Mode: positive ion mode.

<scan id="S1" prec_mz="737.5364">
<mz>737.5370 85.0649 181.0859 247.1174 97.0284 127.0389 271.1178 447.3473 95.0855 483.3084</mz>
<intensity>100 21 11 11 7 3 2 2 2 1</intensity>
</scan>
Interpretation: Formula candidates: C46H73O7+ (score 0.24, explains 97%). By mass alone: 127.0389 C6H7O3+, 97.0284 C5H5O2+, 95.0855 C7H11+, 85.0649 C5H9O+. RT = 13.3 min

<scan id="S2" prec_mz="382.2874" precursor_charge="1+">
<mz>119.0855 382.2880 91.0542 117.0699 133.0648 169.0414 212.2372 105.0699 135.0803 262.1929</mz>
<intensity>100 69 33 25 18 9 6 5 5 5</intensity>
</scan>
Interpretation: By mass alone: 119.0855 C9H11+, 117.0699 C9H9+, 105.0699 C8H9+, 91.0542 C7H7+. Possible markers: 91.0542 (benzyl or tropylium). RT = 10.0 min

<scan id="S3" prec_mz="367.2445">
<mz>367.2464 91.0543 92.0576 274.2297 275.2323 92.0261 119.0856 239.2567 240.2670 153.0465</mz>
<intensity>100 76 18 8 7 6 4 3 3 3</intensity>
<label>"C19H36NaO5+ precursor" "C7H7+" "" "C19H30O+•" "" "" "C9H11+" "" "" ""</label>
</scan>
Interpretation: Tentatively the lipid FA 18:1;O3 methyl ester (C19H36O5, [M+Na]+). This ion alone may not settle the call. Estimated probability 0.58. RT = 10.8 min

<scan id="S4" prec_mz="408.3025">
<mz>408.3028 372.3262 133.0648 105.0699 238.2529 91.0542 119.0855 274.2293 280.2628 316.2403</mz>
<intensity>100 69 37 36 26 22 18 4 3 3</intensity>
<label>"C25H43ClNO+ precursor" "C25H42NO+ (loss of HCl)" "C9H9O+" "C8H9+" "C16H32N+ (loss of C9H11ClO)" "C7H7+" "C9H11+" "C16H33ClN+ (loss of C9H10O)" "C18H34NO+ (loss of C7H9Cl)" "C18H35ClNO+ (loss of C7H8)"</label>
</scan>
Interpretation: Ion C25H43ClNO+, likely [M+H]+ of C25H42ClNO; structure open. Estimated probability 0.80. RT = 10.3 min

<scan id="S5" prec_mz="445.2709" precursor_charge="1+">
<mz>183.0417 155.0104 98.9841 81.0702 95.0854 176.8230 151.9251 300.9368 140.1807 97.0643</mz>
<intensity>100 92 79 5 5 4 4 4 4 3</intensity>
<label>"C5H12O5P+" "C3H8O5P+" "H4O4P+" "C6H9+" "C7H11+" "" "" "" "" ""</label>
</scan>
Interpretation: Ion formula probably C23H42O6P+. This ion alone may not settle the call. Estimated probability 0.83. RT = 15.2 min

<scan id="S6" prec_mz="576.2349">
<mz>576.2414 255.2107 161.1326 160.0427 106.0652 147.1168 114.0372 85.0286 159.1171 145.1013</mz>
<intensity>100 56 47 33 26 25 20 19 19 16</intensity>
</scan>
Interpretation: By mass alone: 161.1326 C12H17+, 159.1171 C12H15+, 147.1168 C11H15+, 145.1013 C11H13+, 106.0652 C7H8N+, 85.0286 C4H5O2+. RT = 9.5 min

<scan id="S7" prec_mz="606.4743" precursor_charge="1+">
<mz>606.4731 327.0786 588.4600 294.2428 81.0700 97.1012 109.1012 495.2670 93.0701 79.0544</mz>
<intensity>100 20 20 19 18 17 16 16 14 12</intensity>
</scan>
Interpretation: By mass alone: 109.1012 C8H13+, 97.1012 C7H13+, 93.0701 C7H9+, 81.0700 C6H9+, 79.0544 C6H7+. RT = 14.5 min

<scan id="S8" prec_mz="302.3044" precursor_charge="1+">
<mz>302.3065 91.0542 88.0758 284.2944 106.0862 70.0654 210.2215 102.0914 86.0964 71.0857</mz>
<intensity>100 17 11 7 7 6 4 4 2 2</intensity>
<label>"C18H40NO2+ precursor" "" "" "C18H38NO+ (loss of H2O)" "" "" "" "" "" "C5H11+"</label>
</scan>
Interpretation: The ion is C18H40NO2+. Estimated probability 1.00. RT = 9.9 min

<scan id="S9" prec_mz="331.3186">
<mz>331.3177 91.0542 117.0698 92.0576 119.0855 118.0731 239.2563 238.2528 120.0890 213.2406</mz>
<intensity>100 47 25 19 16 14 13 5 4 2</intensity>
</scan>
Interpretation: The ion is C23H40N+. The selected precursor is its M+1 isotope peak. Estimated probability 0.95. RT = 10.5 min

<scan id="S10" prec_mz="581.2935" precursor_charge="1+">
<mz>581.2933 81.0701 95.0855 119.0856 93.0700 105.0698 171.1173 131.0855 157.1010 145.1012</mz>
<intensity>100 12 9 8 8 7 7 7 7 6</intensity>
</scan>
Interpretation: Formula candidates: C30H45O11+ (score 0.23, explains 96%). By mass alone: 171.1173 C13H15+, 157.1010 C12H13+, 145.1012 C11H13+, 131.0855 C10H11+, 119.0856 C9H11+, 105.0698 C8H9+, 95.0855 C7H11+, 93.0700 C7H9+, 81.0701 C6H9+. RT = 12.3 min

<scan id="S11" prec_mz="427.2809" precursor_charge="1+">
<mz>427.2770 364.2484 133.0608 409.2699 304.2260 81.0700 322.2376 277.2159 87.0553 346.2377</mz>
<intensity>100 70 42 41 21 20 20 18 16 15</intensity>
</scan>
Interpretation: Formula candidates: C22H39N2O6+ (score 0.67, explains 96%). The first would be C22H38N2O6 as [M+H]+. Assuming C22H39N2O6+: assigned ions: 409.2699 C22H37N2O5+, 364.2484 C21H34NO4+, 346.2377 C21H32NO3+, 322.2376 C19H32NO3+, 304.2260 C19H30NO2+, 277.2159 C18H29O2+, 133.0608 C4H9N2O3+, 87.0553 C3H7N2O+, 81.0700 C6H9+. Neutral losses: H2O to 409.2699. RT = 9.8 min

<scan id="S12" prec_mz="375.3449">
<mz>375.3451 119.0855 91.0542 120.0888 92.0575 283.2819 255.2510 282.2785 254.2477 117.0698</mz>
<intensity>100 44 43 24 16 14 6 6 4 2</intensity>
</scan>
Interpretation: Ion C25H44NO+, likely [M+H]+ of C25H43NO; structure open. The selected precursor is its M+1 isotope peak. Estimated probability 0.73. RT = 10.0 min

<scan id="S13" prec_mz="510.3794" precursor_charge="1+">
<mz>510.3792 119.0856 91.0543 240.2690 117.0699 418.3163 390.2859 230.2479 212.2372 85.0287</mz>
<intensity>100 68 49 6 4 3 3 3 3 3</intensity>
<label>"C29H52NO6+ precursor" "C9H11+" "C7H7+" "C16H34N+" "C9H9+" "C22H44NO6+ (loss of C7H8)" "C20H40NO6+ (loss of C9H12)" "C14H32NO+" "C14H30N+" ""</label>
</scan>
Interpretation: Ion formula probably C29H52NO6+. Estimated probability 0.70. RT = 9.0 min

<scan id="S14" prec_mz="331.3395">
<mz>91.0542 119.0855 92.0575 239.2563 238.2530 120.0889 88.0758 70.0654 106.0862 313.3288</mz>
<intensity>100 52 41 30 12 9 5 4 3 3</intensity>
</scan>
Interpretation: Ion formula probably C20H44NO2+. The selected precursor is its M+1 isotope peak. RT = 10.5 min

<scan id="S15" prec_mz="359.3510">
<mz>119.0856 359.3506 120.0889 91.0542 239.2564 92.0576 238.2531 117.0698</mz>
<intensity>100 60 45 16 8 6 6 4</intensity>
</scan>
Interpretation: By mass alone: 119.0856 C9H11+, 91.0542 C7H7+. Possible markers: 91.0542 (benzyl or tropylium). RT = 10.9 min

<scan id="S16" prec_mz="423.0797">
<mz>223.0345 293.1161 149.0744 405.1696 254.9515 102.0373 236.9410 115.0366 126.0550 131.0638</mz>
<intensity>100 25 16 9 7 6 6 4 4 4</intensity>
<label>"C5H13NaO6P+" "" "" "" "" "" "" "C3H8NaO3+" "" ""</label>
</scan>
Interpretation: Ion formula probably C10H26NaO12P2+. This ion alone may not settle the call. Estimated probability 0.79. RT = 8.2 min

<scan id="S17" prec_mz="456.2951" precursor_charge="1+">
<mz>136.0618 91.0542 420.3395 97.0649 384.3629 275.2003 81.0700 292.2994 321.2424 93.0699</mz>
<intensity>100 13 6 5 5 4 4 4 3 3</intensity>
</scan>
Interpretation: Ion formula probably C24H42NO7+. The call may need more than this one scan. RT = 11.3 min

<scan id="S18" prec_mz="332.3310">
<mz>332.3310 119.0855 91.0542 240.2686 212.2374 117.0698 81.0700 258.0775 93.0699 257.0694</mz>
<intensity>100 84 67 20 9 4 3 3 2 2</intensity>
<label>"C23H42N+ precursor" "C9H11+" "C7H7+" "C16H34N+ (loss of C7H8)" "C14H30N+ (loss of C9H12)" "C9H9+" "" "" "" ""</label>
</scan>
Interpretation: Ion formula probably C23H42N+. Estimated probability 0.79. RT = 11.8 min.
Possible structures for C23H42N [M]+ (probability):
dodecyl-[(4-ethylphenyl)methyl]-dimethylazanium, CCCCCCCCCCCC[N+](C)(C)Cc1ccc(CC)cc1: 27%
Benzyl-dimethyl-tetradecylammonium, CCCCCCCCCCCCCC[N+](C)(C)Cc1ccccc1: 8%
dodecyl-dimethyl-(1-phenylpropan-2-yl)azanium, CCCCCCCCCCCC[N+](C)(C)C(C)Cc1ccccc1: 6%
other: 59%

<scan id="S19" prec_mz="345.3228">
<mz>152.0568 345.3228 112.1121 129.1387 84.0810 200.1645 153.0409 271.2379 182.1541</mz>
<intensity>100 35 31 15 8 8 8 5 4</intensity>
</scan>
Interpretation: The ion is C18H41N4O2+. A better scan would help confirm this. RT = 1.6 min

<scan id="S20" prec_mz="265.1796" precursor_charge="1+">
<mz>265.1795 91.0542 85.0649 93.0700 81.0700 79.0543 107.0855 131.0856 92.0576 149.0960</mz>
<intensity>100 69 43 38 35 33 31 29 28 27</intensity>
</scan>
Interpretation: By mass alone: 131.0856 C10H11+, 107.0855 C8H11+, 93.0700 C7H9+, 91.0542 C7H7+, 85.0649 C5H9O+, 81.0700 C6H9+, 79.0543 C6H7+. Possible markers: 91.0542 (benzyl or tropylium). RT = 8.0 min

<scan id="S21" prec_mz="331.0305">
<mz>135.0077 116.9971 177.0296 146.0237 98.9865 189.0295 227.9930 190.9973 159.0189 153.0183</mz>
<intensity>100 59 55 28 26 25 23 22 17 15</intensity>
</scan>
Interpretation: Formula candidates: C9H13N2NaO8P+ (score 0.25, explains 100%). RT = 2.2 min

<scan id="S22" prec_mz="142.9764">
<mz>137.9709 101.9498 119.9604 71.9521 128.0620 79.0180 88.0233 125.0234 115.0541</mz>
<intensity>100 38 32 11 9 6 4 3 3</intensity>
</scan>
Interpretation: Reads as inorganic or metal-containing ion. Estimated probability 0.80. RT = 10.5 min

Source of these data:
Organism: Solanum lycopersicum
Instrument: Q Exactive
This injection: method: Scherzo column, positive ESI, Q Exactive; time: 24h; material: Seedling; extract: methanol-water (1:1)
Study: Tomato Endophyte Positive Mode
